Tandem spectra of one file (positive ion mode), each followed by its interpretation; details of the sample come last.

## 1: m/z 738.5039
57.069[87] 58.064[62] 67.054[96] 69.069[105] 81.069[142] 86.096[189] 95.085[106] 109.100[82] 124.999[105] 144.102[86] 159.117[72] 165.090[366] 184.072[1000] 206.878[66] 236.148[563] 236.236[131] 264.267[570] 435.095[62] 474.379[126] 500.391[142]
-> Best ion formula, uncertain: C41H73NO8P+. (p = 0.76). Retention 12.8 min.
Annotated peaks: 57.069: C4H9+ | 58.064: C3H8N+ | 67.054: C5H7+ | 69.069: C5H9+ | 81.069: C6H9+ | 86.096: C5H12N+ | 95.085: C7H11+ | 109.100: C8H13+ | 124.999: C2H6O4P+ | 144.102: C7H14NO2+ | 159.117: C12H15+ | 165.090: C10H13O2+ | 184.072: C5H15NO4P+ | 236.148: C10H22NO5+ | 236.236: C16H30N+ | 264.267: C18H34N+

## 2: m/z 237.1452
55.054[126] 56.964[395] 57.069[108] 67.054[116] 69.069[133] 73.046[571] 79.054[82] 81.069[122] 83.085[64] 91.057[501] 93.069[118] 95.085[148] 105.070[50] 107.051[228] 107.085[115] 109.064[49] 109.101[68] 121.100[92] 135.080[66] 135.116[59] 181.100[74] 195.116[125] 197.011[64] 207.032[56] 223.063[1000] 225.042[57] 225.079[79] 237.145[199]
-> Reads as siloxane background ion. (p = 0.95). Retention 12.8 min.

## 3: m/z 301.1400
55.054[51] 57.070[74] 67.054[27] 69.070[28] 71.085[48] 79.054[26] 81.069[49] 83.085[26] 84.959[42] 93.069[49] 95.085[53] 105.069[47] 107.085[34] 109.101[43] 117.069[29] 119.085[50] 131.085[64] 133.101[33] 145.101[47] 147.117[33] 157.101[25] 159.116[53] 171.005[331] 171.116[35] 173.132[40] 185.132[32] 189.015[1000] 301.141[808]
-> [M+Na]+ of C16H22O4; probably MEHP, CCCCC(CC)COC(=O)c1ccccc1C(=O)O or a near isomer. (p = 0.72). Retention 12.8 min.
Annotated peaks: 55.054: C4H7+ | 57.070: C4H9+ | 71.085: C5H11+ | 81.069: C6H9+ | 93.069: C7H9+ | 95.085: C7H11+ | 105.069: C8H9+ (C8H13NaO4 lost) | 109.101: C8H13+ (C8H9NaO4 lost) | 119.085: C9H11+ (C7H11NaO4 lost) | 131.085: C10H11+ (C6H11NaO4 lost) | 145.101: C11H13+ (C5H9NaO4 lost) | 159.116: C12H15+ (C4H7NaO4 lost) | 189.015: C8H6NaO4+ (C8H16 lost) | 301.141: C16H22NaO4+ precursor
Candidates for C16H22O4 [M+Na]+, with the chance of each: MEHP, CCCCC(CC)COC(=O)c1ccccc1C(=O)O, p=0.40 | Octyl hydrogen phthalate, CCCCCCCCOC(=O)c1ccccc1C(=O)O, p=0.03 | Dibutyl phthalate, CCCCOC(=O)c1ccccc1C(=O)OCCCC, p=0.03 | something else, p=0.54

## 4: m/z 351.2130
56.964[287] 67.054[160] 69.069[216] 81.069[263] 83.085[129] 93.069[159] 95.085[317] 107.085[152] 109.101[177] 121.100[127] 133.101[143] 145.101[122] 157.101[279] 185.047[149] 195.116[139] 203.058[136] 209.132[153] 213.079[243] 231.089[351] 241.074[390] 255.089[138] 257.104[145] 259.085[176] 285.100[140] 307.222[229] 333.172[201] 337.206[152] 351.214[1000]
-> Best ion formula, uncertain: C20H31O5+. Retention 12.8 min.

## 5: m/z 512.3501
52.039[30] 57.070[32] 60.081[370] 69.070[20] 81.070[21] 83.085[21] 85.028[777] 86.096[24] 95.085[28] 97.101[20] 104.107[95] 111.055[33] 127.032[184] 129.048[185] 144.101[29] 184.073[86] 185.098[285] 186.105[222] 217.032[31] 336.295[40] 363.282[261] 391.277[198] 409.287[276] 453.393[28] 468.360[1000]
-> C27H50N3O4S+; most likely C27H50N3O4S as [M]+. No structure assigned. (p = 0.81). Retention 12.8 min.
Annotated peaks: 60.081: C3H10N+ | 85.028: C4H5O2+ | 104.107: C5H14NO+ | 127.032: C5H7N2S+ | 129.048: C5H9N2S+ | 185.098: C10H17OS+ | 186.105: C8H16N3S+ | 468.360: C26H50N3O2S+ (CO2 lost)
Candidates for C27H50N3O4S [M]+, with the chance of each: CCCCCCCCCCCCCCCCC(Sc1ncc(CC(C(=O)O)[N+](C)(C)C)[nH]1)C(=O)O (in silico), p=0.17 | something else, p=0.83

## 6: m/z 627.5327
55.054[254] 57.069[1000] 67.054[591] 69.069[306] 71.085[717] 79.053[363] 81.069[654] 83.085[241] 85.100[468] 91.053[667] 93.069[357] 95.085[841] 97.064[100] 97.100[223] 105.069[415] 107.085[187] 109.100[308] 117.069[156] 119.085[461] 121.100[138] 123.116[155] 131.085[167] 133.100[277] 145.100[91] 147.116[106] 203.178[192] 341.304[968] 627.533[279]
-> Best ion formula, uncertain: C41H71O4+. (p = 0.51). Retention 12.8 min.
Annotated peaks: 55.054: C4H7+ | 57.069: C4H9+ | 67.054: C5H7+ | 69.069: C5H9+ | 71.085: C5H11+ | 79.053: C6H7+ | 81.069: C6H9+ | 83.085: C6H11+ | 85.100: C6H13+ | 91.053: C7H7+ | 93.069: C7H9+ | 95.085: C7H11+ | 97.064: C6H9O+ | 97.100: C7H13+ | 105.069: C8H9+ | 107.085: C8H11+ | 109.100: C8H13+ | 117.069: C9H9+ | 119.085: C9H11+ | 121.100: C9H13+ | 123.116: C9H15+ | 131.085: C10H11+ | 133.100: C10H13+ | 145.100: C11H13+ | 147.116: C11H15+ | 203.178: C15H23+ | 627.533: C41H71O4+ precursor

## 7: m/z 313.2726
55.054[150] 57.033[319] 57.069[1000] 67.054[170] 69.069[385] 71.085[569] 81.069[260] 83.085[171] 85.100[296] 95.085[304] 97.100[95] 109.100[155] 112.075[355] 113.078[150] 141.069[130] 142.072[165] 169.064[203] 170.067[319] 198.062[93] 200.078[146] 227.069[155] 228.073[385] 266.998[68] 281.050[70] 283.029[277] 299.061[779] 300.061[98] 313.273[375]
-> A weak lead: MG 16:0, C19H38O4, [M+H-H2O]+. (p = 0.60). Retention 12.8 min.
Annotated peaks: 55.054: C4H7+ | 57.033: C3H5O+ | 57.069: C4H9+ | 67.054: C5H7+ | 69.069: C5H9+ | 71.085: C5H11+ | 81.069: C6H9+ | 83.085: C6H11+ | 85.100: C6H13+ | 95.085: C7H11+ | 97.100: C7H13+ | 109.100: C8H13+ | 313.273: C19H37O3+ precursor

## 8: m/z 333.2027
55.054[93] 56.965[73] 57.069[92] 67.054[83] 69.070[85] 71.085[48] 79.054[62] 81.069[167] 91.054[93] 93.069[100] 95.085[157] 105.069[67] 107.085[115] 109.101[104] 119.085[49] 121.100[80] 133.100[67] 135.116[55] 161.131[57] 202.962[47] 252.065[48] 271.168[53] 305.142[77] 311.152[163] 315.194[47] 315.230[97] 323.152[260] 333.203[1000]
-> Best ion formula, uncertain: C18H30NaO4+. This spectrum alone may not be enough to confirm it. (p = 0.55). Retention 12.8 min.
Annotated peaks: 55.054: C4H7+ | 57.069: C4H9+ | 67.054: C5H7+ | 69.070: C5H9+ | 71.085: C5H11+ | 79.054: C6H7+ | 81.069: C6H9+ | 91.054: C7H7+ | 93.069: C7H9+ | 95.085: C7H11+ | 105.069: C8H9+ | 107.085: C8H11+ | 109.101: C8H13+ | 119.085: C9H11+ | 121.100: C9H13+ | 133.100: C10H13+ | 135.116: C10H15+ (C8H15NaO4 lost) | 161.131: C12H17+ (C6H13NaO4 lost) | 333.203: C18H30NaO4+ precursor

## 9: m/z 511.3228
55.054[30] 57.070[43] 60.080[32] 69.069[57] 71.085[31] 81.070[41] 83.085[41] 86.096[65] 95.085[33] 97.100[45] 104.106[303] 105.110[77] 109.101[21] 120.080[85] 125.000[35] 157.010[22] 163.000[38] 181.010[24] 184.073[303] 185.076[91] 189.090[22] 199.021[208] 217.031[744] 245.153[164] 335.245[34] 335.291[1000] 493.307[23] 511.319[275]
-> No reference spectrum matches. Formula: undetermined. Neutral losses: C6H8O6 to 335.291. Low-mass fragments fit 120.080 C8H10N+, 104.106 C5H14NO+, 86.096 C5H12N+, 69.069 C5H9+. Retention 12.8 min.

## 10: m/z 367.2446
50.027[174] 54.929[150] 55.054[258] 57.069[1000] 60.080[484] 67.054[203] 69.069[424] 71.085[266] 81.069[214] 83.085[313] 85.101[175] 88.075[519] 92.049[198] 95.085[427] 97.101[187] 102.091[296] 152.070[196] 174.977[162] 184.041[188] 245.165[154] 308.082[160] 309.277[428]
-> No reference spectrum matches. Formula: undetermined. Low-mass fragments fit 152.070 C8H10NO2+, 102.091 C5H12NO+, 97.101 C7H13+, 95.085 C7H11+, 92.049 C6H6N+, 88.075 C4H10NO+, 85.101 C6H13+, 83.085 C6H11+, 81.069 C6H9+, 71.085 C5H11+, 69.069 C5H9+, 67.054 C5H7+, 60.080 C3H10N+, 57.069 C4H9+, 55.054 C4H7+. Retention 12.8 min.

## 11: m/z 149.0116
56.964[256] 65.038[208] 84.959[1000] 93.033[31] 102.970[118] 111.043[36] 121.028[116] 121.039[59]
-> Probably not a sample metabolite as such: calcium adduct ion, CaC3H9O4+. This scan alone may not settle the call. (p = 0.94). Retention 12.8 min.

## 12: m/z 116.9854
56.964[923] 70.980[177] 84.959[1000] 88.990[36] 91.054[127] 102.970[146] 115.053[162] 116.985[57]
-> Reads as inorganic or metal-containing ion. (p = 0.80). Retention 12.8 min.

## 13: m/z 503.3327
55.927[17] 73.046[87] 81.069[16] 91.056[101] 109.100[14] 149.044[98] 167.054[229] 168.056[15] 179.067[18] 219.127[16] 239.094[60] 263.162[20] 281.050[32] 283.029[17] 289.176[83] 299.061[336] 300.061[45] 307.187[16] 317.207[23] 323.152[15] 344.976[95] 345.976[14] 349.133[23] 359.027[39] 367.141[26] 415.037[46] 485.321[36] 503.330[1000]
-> Reads as siloxane background ion. (p = 0.95). Retention 12.8 min.

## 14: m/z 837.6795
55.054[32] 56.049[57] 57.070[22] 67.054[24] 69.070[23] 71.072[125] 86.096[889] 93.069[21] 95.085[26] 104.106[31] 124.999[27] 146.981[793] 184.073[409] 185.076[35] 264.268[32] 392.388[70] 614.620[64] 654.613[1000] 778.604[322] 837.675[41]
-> Likely the lipid SM 42:1;O2 (C47H95N2O6P, [M+Na]+). (p = 0.81). Retention 12.8 min.
Annotated peaks: 56.049: C3H6N+ | 86.096: C5H12N+ | 146.981: C2H5NaO4P+ | 614.620: C42H80NO+ | 778.604: C44H86NNaO6P+ (C3H9N lost) | 837.675: C47H95N2NaO6P+ precursor

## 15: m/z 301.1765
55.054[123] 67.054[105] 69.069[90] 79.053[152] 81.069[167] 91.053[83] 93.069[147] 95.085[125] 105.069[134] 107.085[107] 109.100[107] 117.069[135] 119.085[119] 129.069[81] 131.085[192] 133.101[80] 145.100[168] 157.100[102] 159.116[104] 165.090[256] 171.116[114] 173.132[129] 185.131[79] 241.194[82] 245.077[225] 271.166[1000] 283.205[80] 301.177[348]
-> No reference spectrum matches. Tentative formulas, best first: C17H26NaO3+ (score 0.15, explains 94%). Neutral losses: CH2O to 271.166. Low-mass fragments fit 173.132 C13H17+, 165.090 C10H13O2+, 159.116 C12H15+, 145.100 C11H13+, 133.101 C10H13+, 131.085 C10H11+, 119.085 C9H11+, 117.069 C9H9+, 109.100 C8H13+, 107.085 C8H11+, 105.069 C8H9+, 95.085 C7H11+, 93.069 C7H9+, 91.053 C7H7+, 81.069 C6H9+, 79.053 C6H7+, 69.069 C5H9+, 67.054 C5H7+, 55.054 C4H7+. Retention 12.9 min.

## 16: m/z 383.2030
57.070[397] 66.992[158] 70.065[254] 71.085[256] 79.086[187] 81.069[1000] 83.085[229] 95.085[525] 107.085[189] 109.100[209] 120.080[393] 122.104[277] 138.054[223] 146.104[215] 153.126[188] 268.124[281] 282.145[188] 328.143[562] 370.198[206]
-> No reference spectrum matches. Formula: undetermined. Low-mass fragments fit 138.054 C7H8NO2+, 120.080 C8H10N+, 109.100 C8H13+, 107.085 C8H11+, 95.085 C7H11+, 83.085 C6H11+, 81.069 C6H9+, 71.085 C5H11+, 70.065 C4H8N+, 57.070 C4H9+. Retention 12.9 min.

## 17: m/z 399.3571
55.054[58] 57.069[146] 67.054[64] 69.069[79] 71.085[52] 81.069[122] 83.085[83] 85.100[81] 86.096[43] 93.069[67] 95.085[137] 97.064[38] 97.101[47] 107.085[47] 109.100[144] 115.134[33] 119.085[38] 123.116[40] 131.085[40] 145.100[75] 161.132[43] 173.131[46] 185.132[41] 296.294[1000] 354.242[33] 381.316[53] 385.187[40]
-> Ion formula C23H47N2O3+; adduct and structure open. Retention 12.9 min.

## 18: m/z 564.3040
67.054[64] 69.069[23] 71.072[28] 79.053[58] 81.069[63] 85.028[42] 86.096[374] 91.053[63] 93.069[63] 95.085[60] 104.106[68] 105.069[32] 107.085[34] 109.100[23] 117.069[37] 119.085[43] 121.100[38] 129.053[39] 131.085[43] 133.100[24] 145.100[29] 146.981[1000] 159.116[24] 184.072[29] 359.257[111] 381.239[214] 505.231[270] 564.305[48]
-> Likely the lipid LPC 20:5 (C28H48NO7P, [M+Na]+). (p = 0.81). Retention 12.9 min.
Annotated peaks: 67.054: C5H7+ | 79.053: C6H7+ | 81.069: C6H9+ | 85.028: C4H5O2+ | 86.096: C5H12N+ | 91.053: C7H7+ | 93.069: C7H9+ | 95.085: C7H11+ | 104.106: C5H14NO+ | 119.085: C9H11+ | 131.085: C10H11+ | 146.981: C2H5NaO4P+ | 359.257: C23H35O3+ | 505.231: C25H39NaO7P+ (C3H9N lost) | 564.305: C28H48NNaO7P+ precursor

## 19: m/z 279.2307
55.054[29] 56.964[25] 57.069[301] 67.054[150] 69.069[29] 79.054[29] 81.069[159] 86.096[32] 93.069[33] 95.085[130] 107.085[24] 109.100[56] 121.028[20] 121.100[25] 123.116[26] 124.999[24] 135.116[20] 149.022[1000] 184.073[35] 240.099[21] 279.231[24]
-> Ion formula C18H31O2+; adduct and structure open. Much of the strong signal is not assigned to this ion. Retention 12.9 min.

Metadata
Organism or sample type: Homo sapiens
MS platform: Orbitrap Fusion Lumos
Sample metadata: group: suite 1 material C; material: plasma (NIST RM 8231 suite); method: C18 HSS T3, positive mode; extract: cold ethanol protein precipitation
Study: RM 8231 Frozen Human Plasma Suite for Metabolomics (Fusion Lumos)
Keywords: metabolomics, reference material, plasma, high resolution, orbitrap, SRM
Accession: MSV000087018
